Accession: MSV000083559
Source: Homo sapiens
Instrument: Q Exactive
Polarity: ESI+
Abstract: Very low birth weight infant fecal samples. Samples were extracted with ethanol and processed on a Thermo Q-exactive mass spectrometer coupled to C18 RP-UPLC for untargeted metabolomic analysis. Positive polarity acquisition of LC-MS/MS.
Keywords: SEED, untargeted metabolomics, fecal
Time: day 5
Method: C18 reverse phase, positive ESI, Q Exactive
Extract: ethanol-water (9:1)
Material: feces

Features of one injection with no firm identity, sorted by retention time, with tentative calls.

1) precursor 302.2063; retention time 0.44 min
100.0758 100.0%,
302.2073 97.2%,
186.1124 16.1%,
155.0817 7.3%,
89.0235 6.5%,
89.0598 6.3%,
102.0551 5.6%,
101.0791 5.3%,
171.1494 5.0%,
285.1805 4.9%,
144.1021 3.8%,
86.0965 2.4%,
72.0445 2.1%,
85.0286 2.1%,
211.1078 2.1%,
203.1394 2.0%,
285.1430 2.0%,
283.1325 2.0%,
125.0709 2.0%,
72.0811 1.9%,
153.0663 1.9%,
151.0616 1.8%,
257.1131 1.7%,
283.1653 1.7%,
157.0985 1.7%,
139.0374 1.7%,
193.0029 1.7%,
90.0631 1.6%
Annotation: Ion C14H28N3O4+, likely [M+H]+ of C14H27N3O4; structure open.
Peak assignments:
- 89.0235 = C3H5O3+
- 100.0758 = C5H10NO+
- 102.0551 = C4H8NO2+
- 155.0817 = C7H11N2O2+
- 171.1494 = C9H19N2O+
- 186.1124 = C9H16NO3+
- 285.1805 = C14H25N2O4+
- 302.2073 = C14H28N3O4+ precursor

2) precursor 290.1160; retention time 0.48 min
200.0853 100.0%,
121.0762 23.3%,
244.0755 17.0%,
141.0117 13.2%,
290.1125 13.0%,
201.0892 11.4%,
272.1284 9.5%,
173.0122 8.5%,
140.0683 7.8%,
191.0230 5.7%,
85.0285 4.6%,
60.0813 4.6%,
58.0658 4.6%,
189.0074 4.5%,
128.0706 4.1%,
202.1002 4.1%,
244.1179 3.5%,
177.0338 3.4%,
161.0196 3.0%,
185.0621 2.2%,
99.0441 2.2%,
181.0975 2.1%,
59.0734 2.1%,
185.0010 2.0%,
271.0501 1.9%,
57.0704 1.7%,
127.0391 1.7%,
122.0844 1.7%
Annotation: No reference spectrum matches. Formula: undetermined. Neutral losses: C2H6O to 244.0755. By mass alone: 121.0762 C7H9N2+.

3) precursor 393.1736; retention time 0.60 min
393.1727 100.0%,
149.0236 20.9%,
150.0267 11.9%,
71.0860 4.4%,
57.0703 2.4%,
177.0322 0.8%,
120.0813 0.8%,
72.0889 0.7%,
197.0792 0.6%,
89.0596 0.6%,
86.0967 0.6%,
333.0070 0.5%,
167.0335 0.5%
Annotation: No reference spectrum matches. Formula: undetermined. By mass alone: 71.0860 C5H11+, 57.0703 C4H9+.

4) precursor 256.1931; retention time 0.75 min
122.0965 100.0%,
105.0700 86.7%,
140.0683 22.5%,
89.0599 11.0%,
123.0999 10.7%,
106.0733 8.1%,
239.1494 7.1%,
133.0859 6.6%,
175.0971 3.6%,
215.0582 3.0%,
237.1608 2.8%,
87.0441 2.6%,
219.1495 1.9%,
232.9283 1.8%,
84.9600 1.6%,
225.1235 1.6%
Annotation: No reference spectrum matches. Formula: undetermined.

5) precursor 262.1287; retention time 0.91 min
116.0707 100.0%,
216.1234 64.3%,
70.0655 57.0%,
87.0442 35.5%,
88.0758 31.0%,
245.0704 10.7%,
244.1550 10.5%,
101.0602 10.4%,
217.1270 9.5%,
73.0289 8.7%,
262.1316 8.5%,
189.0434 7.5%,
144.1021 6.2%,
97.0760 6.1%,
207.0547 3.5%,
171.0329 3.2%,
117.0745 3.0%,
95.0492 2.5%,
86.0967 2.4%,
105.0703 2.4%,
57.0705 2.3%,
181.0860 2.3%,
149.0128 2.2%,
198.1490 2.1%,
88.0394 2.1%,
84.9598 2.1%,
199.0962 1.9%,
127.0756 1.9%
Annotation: Ion C11H20NO6+, likely [M+H]+ of C11H19NO6; structure open. Likely class: Carboxylic acids and derivatives.
Peak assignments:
- 70.0655 = C4H8N+
- 73.0289 = C3H5O2+
- 87.0442 = C4H7O2+
- 88.0758 = C4H10NO+
- 101.0602 = C5H9O2+
- 116.0707 = C5H10NO2+
- 144.1021 = C7H14NO2+
- 216.1234 = C10H18NO4+
- 262.1316 = C11H20NO6+ precursor

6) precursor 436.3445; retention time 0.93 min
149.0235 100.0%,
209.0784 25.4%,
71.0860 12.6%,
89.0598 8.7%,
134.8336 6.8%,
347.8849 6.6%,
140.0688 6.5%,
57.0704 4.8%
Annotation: [M+NH4]+ of C26H42O4; probably Diisononyl phthalate, CC(C)CCCCCCOC(=O)c1ccccc1C(=O)OCCCCCCC(C)C or a near isomer. Likely class: Benzene and substituted derivatives.
Possible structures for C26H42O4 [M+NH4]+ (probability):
- Diisononyl phthalate, CC(C)CCCCCCOC(=O)c1ccccc1C(=O)OCCCCCCC(C)C 0.40
- Bis(3,5,5-trimethylhexyl) phthalate, CC(CCOC(=O)c1ccccc1C(=O)OCCC(C)CC(C)(C)C)CC(C)(C)C 0.06
- Dinonyl phthalate, CCCCCCCCCOC(=O)c1ccccc1C(=O)OCCCCCCCCC 0.04
- other 0.50
Peak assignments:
- 57.0704 = C4H9+
- 71.0860 = C5H11+
- 149.0235 = C8H5O3+

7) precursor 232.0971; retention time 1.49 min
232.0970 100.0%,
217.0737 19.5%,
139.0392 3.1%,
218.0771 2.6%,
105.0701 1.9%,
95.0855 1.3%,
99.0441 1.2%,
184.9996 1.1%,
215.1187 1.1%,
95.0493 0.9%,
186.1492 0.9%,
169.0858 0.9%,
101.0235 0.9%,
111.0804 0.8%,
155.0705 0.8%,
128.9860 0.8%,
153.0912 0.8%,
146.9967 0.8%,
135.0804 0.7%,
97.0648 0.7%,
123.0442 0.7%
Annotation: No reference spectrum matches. Formula candidates: C13H14NO3+, score 0.54. The first would be C13H13NO3 as [M+H]+. Assuming C13H14NO3+: fragment formulas: 155.0705 C8H11O3+, 139.0392 C7H7O3+, 111.0804 C7H11O+, 105.0701 C8H9+, 101.0235 C4H5O3+, 99.0441 C5H7O2+, 95.0855 C7H11+, 95.0493 C6H7O+.

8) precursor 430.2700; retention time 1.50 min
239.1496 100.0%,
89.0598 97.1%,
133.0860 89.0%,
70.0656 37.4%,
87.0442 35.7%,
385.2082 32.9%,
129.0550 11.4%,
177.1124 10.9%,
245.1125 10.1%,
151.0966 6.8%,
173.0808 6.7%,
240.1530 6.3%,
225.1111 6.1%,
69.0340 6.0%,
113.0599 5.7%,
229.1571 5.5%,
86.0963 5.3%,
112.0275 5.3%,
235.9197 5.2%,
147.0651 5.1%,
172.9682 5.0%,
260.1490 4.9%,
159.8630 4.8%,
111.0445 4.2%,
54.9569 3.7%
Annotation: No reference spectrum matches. Formula: undetermined. By mass alone: 89.0598 C4H9O2+, 87.0442 C4H7O2+, 86.0963 C5H12N+, 70.0656 C4H8N+, 69.0340 C4H5O+.

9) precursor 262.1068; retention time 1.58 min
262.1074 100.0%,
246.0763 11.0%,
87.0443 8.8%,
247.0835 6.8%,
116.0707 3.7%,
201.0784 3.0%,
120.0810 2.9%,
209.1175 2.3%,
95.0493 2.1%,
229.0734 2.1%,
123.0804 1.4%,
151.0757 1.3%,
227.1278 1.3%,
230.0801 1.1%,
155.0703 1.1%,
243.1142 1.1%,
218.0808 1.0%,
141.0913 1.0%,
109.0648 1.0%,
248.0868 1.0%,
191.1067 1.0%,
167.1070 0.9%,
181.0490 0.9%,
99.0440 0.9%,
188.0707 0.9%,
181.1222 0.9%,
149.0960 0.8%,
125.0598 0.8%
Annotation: Ion C14H16NO4+, likely [M+H]+ of C14H15NO4; structure open.
Peak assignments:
- 87.0443 = C4H7O2+
- 95.0493 = C6H7O+
- 99.0440 = C5H7O2+
- 109.0648 = C7H9O+
- 116.0707 = C5H10NO2+
- 120.0810 = C8H10N+
- 123.0804 = C8H11O+
- 125.0598 = C7H9O2+
- 141.0913 = C8H13O2+
- 149.0960 = C10H13O+
- 151.0757 = C9H11O2+
- 155.0703 = C8H11O3+
- 181.0490 = C9H9O4+
- 188.0707 = C11H10NO2+
- 191.1067 = C12H15O2+
- 201.0784 = C12H11NO2+•
- 218.0808 = C12H12NO3+
- 229.0734 = C13H11NO3+•
- 230.0801 = C13H12NO3+
- 246.0763 = C13H12NO4+
- 247.0835 = C13H13NO4+•
- 262.1074 = C14H16NO4+ precursor

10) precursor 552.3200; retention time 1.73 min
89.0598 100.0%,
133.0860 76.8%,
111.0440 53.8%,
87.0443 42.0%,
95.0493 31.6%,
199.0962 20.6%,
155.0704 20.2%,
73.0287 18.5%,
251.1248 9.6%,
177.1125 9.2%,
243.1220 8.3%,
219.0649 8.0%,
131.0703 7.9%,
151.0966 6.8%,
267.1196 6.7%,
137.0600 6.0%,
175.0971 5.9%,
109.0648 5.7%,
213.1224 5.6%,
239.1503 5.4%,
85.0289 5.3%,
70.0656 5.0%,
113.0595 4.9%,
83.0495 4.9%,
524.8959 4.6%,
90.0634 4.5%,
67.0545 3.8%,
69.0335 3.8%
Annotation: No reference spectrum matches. Formula: undetermined. By mass alone: 89.0598 C4H9O2+, 87.0443 C4H7O2+, 85.0289 C4H5O2+, 73.0287 C3H5O2+, 70.0656 C4H8N+.

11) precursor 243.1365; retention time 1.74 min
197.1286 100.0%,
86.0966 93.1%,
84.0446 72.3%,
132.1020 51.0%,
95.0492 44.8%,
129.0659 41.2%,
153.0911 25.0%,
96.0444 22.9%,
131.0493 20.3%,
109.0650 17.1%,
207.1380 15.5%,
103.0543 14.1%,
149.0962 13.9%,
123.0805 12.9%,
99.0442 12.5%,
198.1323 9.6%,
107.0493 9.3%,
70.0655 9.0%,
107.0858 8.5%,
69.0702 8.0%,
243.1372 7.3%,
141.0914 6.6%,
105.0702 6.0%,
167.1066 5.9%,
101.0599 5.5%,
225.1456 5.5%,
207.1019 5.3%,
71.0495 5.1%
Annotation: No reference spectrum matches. Formula: undetermined. By mass alone: 107.0858 C8H11+, 105.0702 C8H9+, 103.0543 C8H7+, 86.0966 C5H12N+, 70.0655 C4H8N+, 69.0702 C5H9+.

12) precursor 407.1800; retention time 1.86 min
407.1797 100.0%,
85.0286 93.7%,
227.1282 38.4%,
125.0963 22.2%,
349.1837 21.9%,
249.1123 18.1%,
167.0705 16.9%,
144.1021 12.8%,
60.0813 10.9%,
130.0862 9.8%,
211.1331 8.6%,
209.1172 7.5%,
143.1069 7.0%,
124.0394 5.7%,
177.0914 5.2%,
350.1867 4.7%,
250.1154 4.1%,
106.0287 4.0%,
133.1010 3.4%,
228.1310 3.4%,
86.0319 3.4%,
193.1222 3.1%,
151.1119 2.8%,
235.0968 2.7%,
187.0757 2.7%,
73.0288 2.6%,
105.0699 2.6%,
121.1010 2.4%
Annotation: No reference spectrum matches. Formula: undetermined. By mass alone: 85.0286 C4H5O2+, 60.0813 C3H10N+.

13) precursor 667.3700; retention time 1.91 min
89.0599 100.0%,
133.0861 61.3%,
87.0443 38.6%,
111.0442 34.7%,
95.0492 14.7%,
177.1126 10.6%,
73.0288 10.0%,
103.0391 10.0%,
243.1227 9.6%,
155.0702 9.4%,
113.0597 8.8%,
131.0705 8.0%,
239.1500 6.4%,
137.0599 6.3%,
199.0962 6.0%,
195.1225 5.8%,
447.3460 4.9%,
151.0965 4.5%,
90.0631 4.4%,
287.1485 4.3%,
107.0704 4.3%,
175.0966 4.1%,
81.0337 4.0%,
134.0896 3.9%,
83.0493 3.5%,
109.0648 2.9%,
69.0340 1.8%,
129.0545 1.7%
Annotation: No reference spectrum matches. Formula candidates: C35H55O12+, score 0.19. By mass alone: 103.0391 C4H7O3+, 89.0599 C4H9O2+, 87.0443 C4H7O2+, 73.0288 C3H5O2+.

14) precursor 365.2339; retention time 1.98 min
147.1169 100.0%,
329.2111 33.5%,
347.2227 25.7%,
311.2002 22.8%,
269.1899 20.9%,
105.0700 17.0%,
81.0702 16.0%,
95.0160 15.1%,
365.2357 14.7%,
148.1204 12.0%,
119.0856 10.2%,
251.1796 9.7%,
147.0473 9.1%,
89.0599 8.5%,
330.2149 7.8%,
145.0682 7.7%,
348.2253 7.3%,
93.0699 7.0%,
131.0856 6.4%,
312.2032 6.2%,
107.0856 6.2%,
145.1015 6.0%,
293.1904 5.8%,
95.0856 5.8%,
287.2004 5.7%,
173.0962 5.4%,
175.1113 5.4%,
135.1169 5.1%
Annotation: Ion C21H33O5+, likely [M+H]+ of C21H32O5; structure open.
Possible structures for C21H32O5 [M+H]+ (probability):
- CC12CCC(O)CC1=CC=C1C2C(O)CC2(C)C1CCC2(O)C(O)CO 0.20
- CC12C(=CC(=O)CC1O)CCC1C2CCC2(C)C1CCC2(O)C(O)CO 0.03
- other 0.77
Peak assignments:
- 81.0702 = C6H9+
- 93.0699 = C7H9+
- 95.0856 = C7H11+
- 105.0700 = C8H9+
- 107.0856 = C8H11+
- 119.0856 = C9H11+
- 131.0856 = C10H11+
- 135.1169 = C10H15+
- 145.1015 = C11H13+
- 147.1169 = C11H15+
- 173.0962 = C12H13O+
- 175.1113 = C12H15O+
- 251.1796 = C19H23+
- 269.1899 = C19H25O+
- 287.2004 = C19H27O2+
- 293.1904 = C21H25O+
- 311.2002 = C21H27O2+
- 329.2111 = C21H29O3+
- 347.2227 = C21H31O4+
- 365.2357 = C21H33O5+ precursor

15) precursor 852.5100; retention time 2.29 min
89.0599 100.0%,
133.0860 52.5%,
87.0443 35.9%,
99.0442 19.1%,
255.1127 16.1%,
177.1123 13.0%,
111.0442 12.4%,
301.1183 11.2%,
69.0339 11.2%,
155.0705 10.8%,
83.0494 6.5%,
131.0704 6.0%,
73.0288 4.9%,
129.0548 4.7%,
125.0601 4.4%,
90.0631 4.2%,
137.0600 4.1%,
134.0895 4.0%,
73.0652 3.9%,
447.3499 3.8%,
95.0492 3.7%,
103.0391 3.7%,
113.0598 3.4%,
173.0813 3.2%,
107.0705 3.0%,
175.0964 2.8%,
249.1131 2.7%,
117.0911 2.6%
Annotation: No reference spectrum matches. Formula: undetermined. By mass alone: 89.0599 C4H9O2+, 87.0443 C4H7O2+.

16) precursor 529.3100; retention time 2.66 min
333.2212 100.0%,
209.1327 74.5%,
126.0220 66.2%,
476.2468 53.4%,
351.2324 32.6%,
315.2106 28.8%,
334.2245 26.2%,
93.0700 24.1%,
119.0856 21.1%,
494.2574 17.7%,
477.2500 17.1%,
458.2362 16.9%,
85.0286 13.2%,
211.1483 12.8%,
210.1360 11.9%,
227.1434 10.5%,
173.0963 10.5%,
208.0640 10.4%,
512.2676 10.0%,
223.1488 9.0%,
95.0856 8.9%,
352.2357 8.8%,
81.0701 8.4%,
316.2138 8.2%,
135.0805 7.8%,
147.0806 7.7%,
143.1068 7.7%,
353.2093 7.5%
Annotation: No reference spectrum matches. Formula candidates: C30H45N2O4S+, score 0.09. By mass alone: 119.0856 C9H11+, 95.0856 C7H11+, 93.0700 C7H9+, 85.0286 C4H5O2+, 81.0701 C6H9+.

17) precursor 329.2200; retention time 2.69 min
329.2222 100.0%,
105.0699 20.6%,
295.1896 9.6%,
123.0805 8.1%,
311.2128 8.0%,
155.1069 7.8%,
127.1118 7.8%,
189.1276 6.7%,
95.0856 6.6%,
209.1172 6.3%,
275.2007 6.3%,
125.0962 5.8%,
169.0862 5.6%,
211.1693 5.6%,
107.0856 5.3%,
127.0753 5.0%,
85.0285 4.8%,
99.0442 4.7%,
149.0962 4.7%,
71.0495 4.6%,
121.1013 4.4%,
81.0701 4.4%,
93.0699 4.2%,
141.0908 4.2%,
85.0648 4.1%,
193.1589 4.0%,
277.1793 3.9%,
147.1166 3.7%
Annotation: Ion formula probably C18H30N2NaO2+.
Peak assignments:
- 71.0495 = C4H7O+
- 81.0701 = C6H9+
- 85.0285 = C4H5O2+
- 85.0648 = C5H9O+
- 93.0699 = C7H9+
- 95.0856 = C7H11+
- 99.0442 = C5H7O2+
- 105.0699 = C8H9+
- 107.0856 = C8H11+
- 121.1013 = C9H13+
- 123.0805 = C8H11O+
- 125.0962 = C8H13O+
- 127.0753 = C7H11O2+
- 127.1118 = C8H15O+
- 141.0908 = C8H13O2+
- 147.1166 = C11H15+
- 149.0962 = C10H13O+
- 155.1069 = C9H15O2+
- 169.0862 = C10H12NNa+•
- 189.1276 = C13H17O+
- 193.1589 = C13H21O+
- 211.1693 = C13H23O2+
- 275.2007 = C18H27O2+
- 329.2222 = C18H30N2NaO2+ precursor

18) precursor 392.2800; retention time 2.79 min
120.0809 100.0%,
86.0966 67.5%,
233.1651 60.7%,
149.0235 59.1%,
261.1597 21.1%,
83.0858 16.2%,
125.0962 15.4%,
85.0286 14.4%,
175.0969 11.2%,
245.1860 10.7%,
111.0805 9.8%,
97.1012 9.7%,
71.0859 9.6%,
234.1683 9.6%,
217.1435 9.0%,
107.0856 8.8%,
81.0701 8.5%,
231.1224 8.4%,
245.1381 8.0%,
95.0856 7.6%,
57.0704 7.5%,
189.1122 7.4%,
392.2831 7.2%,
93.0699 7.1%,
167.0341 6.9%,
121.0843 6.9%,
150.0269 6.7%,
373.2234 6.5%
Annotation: Ion formula probably C23H38NO4+.
Peak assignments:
- 57.0704 = C4H9+
- 71.0859 = C5H11+
- 81.0701 = C6H9+
- 83.0858 = C6H11+
- 85.0286 = C4H5O2+
- 86.0966 = C5H12N+
- 93.0699 = C7H9+
- 95.0856 = C7H11+
- 97.1012 = C7H13+
- 107.0856 = C8H11+
- 111.0805 = C7H11O+
- 120.0809 = C8H10N+
- 125.0962 = C8H13O+
- 149.0235 = C8H5O3+
- 167.0341 = C8H7O4+
- 175.0969 = C8H15O4+
- 189.1122 = C9H17O4+
- 217.1435 = C11H21O4+
- 392.2831 = C23H38NO4+ precursor

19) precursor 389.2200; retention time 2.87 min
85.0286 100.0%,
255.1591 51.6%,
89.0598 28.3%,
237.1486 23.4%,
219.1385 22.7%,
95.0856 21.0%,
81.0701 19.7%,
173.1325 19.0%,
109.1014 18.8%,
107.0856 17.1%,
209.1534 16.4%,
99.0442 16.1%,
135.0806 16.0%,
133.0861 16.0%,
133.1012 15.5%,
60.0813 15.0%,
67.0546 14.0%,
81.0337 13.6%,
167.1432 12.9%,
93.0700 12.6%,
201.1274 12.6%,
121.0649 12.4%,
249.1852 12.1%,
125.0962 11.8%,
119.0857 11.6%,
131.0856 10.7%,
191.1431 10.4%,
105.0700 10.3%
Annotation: Ion formula probably C19H33O8+. This scan alone may not settle the call.
Peak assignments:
- 67.0546 = C5H7+
- 81.0337 = C5H5O+
- 81.0701 = C6H9+
- 85.0286 = C4H5O2+
- 89.0598 = C4H9O2+
- 93.0700 = C7H9+
- 95.0856 = C7H11+
- 99.0442 = C5H7O2+
- 105.0700 = C8H9+
- 107.0856 = C8H11+
- 109.1014 = C8H13+
- 119.0857 = C9H11+
- 121.0649 = C8H9O+
- 125.0962 = C8H13O+
- 131.0856 = C10H11+
- 133.0861 = C6H13O3+
- 133.1012 = C10H13+
- 135.0806 = C9H11O+
- 167.1432 = C11H19O+
- 173.1325 = C13H17+
- 191.1431 = C13H19O+
- 201.1274 = C14H17O+
- 209.1534 = C13H21O2+
- 237.1486 = C14H21O3+
- 249.1852 = C16H25O2+
- 255.1591 = C14H23O4+
